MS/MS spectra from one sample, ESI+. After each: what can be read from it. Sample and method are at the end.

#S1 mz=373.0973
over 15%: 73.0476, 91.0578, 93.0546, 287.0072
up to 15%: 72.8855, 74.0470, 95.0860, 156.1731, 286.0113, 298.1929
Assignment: Likely siloxane background ion. (p = 0.95). RT 1228 s.

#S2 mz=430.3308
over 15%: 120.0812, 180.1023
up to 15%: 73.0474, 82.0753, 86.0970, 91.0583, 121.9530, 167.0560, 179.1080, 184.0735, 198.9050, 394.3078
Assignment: A weak lead: FA 18:1 amide of phenylalanine, C27H43NO3, [M+H]+. (p = 0.52). RT 1263 s.
Annotated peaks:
- m/z 86.0970 C5H12N+
- m/z 120.0812 C8H10N+
- m/z 179.1080 C11H15O2+
- m/z 180.1023 C10H14NO2+

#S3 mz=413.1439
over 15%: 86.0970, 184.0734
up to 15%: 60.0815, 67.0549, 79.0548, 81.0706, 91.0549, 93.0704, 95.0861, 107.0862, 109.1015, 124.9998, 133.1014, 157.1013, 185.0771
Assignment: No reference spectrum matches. Formula: undetermined. Low-mass fragments fit 133.1014 C10H13+, 95.0861 C7H11+, 93.0704 C7H9+, 91.0549 C7H7+, 86.0970 C5H12N+, 81.0706 C6H9+, 67.0549 C5H7+. RT 1221 s.

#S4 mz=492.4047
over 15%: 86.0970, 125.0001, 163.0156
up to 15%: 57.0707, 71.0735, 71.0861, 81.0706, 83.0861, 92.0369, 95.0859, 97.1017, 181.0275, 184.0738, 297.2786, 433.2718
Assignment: Ion formula probably C30H54NO4+. The call may need more than this one scan. (p = 0.57). RT 1258 s.
Annotated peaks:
- m/z 57.0707 C4H9+
- m/z 71.0861 C5H11+
- m/z 81.0706 C6H9+
- m/z 83.0861 C6H11+
- m/z 95.0859 C7H11+
- m/z 97.1017 C7H13+
- m/z 297.2786 C19H37O2+

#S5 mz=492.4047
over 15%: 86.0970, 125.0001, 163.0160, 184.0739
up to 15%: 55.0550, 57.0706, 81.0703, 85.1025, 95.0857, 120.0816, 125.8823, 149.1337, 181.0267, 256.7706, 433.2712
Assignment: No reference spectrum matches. Formula: undetermined. Low-mass fragments fit 120.0816 C8H10N+, 95.0857 C7H11+, 86.0970 C5H12N+, 81.0703 C6H9+, 57.0706 C4H9+, 55.0550 C4H7+. RT 1240 s.

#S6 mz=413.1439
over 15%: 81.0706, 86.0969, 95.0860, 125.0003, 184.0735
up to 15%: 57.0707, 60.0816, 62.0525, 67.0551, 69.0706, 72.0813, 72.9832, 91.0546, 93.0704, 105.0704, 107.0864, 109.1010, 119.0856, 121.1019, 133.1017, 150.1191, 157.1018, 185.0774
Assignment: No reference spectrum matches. Formula: undetermined. Low-mass fragments fit 157.1018 C12H13+, 107.0864 C8H11+, 105.0704 C8H9+, 95.0860 C7H11+, 93.0704 C7H9+, 91.0546 C7H7+, 86.0969 C5H12N+, 81.0706 C6H9+, 69.0706 C5H9+, 60.0816 C3H10N+, 57.0707 C4H9+. RT 1226 s.

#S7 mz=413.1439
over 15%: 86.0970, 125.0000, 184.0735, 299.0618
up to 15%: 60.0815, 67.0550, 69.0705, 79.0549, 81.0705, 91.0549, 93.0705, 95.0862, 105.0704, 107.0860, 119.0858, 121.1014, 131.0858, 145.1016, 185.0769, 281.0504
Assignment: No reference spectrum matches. Formula: undetermined. Low-mass fragments fit 119.0858 C9H11+, 107.0860 C8H11+, 95.0862 C7H11+, 86.0970 C5H12N+, 81.0705 C6H9+, 69.0705 C5H9+, 67.0550 C5H7+, 60.0815 C3H10N+. RT 1215 s.

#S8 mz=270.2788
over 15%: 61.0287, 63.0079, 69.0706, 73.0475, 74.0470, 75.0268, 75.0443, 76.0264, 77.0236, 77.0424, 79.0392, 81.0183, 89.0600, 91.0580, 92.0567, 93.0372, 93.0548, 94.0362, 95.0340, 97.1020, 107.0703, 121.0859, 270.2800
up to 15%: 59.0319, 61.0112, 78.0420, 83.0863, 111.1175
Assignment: Composition C17H36NO+; not identified further. A better scan would help confirm this. Much of the strong signal is not assigned to this ion. RT 1213 s.

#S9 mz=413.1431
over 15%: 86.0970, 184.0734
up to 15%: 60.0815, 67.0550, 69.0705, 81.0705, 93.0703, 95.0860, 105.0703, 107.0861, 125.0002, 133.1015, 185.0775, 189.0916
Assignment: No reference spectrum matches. Formula: undetermined. Low-mass fragments fit 107.0861 C8H11+, 95.0860 C7H11+, 93.0703 C7H9+, 86.0970 C5H12N+, 81.0705 C6H9+, 69.0705 C5H9+, 67.0550 C5H7+, 60.0815 C3H10N+. RT 1221 s.

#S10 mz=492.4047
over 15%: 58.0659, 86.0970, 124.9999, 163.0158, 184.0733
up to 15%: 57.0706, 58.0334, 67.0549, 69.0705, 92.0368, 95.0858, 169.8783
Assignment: Ion formula probably C30H54NO4+. The call may need more than this one scan. (p = 0.59). RT 1219 s.
Annotated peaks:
- m/z 57.0706 C4H9+
- m/z 67.0549 C5H7+
- m/z 69.0705 C5H9+
- m/z 95.0858 C7H11+

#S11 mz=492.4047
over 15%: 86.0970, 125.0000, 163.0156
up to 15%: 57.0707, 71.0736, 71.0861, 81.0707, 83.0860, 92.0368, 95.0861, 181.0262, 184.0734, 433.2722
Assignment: Ion formula probably C30H54NO4+. The call may need more than this one scan. (p = 0.59). RT 1267 s.
Annotated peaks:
- m/z 57.0707 C4H9+
- m/z 71.0861 C5H11+
- m/z 81.0707 C6H9+
- m/z 83.0860 C6H11+
- m/z 95.0861 C7H11+

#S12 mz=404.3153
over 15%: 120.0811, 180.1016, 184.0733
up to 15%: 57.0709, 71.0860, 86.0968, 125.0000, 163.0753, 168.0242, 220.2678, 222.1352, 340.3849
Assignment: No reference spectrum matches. Formula: undetermined. Low-mass fragments fit 120.0811 C8H10N+, 86.0968 C5H12N+, 71.0860 C5H11+. Possible markers: 120.0811 (phenylalanine immonium). RT 1242 s.

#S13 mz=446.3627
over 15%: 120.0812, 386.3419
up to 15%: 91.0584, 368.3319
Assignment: Likely formula C28H47NO3 ([M+H]+, ion C28H48NO3+). (p = 0.81). RT 1237 s.
Annotated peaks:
- m/z 120.0812 C8H10N+
- m/z 368.3319 C26H42N+ (C2H6O3 lost)
- m/z 386.3419 C26H44NO+ (C2H4O2 lost)

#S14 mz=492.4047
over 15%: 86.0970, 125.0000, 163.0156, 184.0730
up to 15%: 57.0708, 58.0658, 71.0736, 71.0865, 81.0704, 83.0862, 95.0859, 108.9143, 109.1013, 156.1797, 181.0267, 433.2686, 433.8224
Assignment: Ion formula probably C30H54NO4+. The call may need more than this one scan. (p = 0.67). RT 1243 s.
Annotated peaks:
- m/z 57.0708 C4H9+
- m/z 71.0865 C5H11+
- m/z 81.0704 C6H9+
- m/z 83.0862 C6H11+
- m/z 95.0859 C7H11+
- m/z 109.1013 C8H13+

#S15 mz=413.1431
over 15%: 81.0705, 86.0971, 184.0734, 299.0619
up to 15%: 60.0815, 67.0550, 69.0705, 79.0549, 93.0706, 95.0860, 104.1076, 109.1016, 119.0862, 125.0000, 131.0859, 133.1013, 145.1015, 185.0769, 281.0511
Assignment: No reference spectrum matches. Formula: undetermined. Low-mass fragments fit 109.1016 C8H13+, 95.0860 C7H11+, 93.0706 C7H9+, 86.0971 C5H12N+, 81.0705 C6H9+, 79.0549 C6H7+, 69.0705 C5H9+, 67.0550 C5H7+, 60.0815 C3H10N+. RT 1215 s.

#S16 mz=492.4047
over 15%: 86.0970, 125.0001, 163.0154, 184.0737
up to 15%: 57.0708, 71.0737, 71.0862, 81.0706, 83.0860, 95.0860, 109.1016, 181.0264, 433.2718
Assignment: Ion formula probably C30H54NO4+. The call may need more than this one scan. (p = 0.60). RT 1261 s.
Annotated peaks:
- m/z 57.0708 C4H9+
- m/z 71.0862 C5H11+
- m/z 81.0706 C6H9+
- m/z 83.0860 C6H11+
- m/z 95.0860 C7H11+
- m/z 109.1016 C8H13+

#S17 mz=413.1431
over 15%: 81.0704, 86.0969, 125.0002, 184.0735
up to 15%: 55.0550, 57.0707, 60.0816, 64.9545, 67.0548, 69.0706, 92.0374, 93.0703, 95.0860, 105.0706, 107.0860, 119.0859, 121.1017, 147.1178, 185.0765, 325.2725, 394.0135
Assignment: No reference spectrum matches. Formula: undetermined. Low-mass fragments fit 147.1178 C11H15+, 121.1017 C9H13+, 119.0859 C9H11+, 107.0860 C8H11+, 105.0706 C8H9+, 95.0860 C7H11+, 93.0703 C7H9+, 86.0969 C5H12N+, 81.0704 C6H9+, 69.0706 C5H9+, 67.0548 C5H7+, 55.0550 C4H7+. RT 1226 s.

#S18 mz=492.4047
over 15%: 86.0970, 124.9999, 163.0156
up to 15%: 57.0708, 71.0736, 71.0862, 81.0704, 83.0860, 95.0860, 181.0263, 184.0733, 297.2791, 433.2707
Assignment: Ion formula probably C30H54NO4+. The call may need more than this one scan. (p = 0.59). RT 1264 s.
Annotated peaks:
- m/z 57.0708 C4H9+
- m/z 71.0862 C5H11+
- m/z 81.0704 C6H9+
- m/z 83.0860 C6H11+
- m/z 95.0860 C7H11+
- m/z 297.2791 C19H37O2+

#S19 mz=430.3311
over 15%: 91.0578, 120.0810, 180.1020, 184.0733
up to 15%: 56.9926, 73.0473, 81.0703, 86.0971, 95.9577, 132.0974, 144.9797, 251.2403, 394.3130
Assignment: A weak lead: FA 18:1 amide of phenylalanine, C27H43NO3, [M+H]+. (p = 0.51). RT 1263 s.
Annotated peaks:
- m/z 81.0703 C6H9+
- m/z 86.0971 C5H12N+
- m/z 120.0810 C8H10N+
- m/z 180.1020 C10H14NO2+
- m/z 394.3130 C27H40NO+ (2 H2O lost)

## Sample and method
Species: Caenorhabditis elegans
MS platform: Q Exactive HF
Study design: Comparative metabolomics of C. elegans mutants lacking lysosome-related organelles (glo-1) or carboxylesterases (cest genes) against wild type, to find which modular ascarosides and glucosides depend on them. Worm body (endo) and spent medium (exo) extracts were analysed.
Method: MS2 acquisition: prm
Material: worm body (endo-metabolome)
Genotype: wild type (N2)
Dataset: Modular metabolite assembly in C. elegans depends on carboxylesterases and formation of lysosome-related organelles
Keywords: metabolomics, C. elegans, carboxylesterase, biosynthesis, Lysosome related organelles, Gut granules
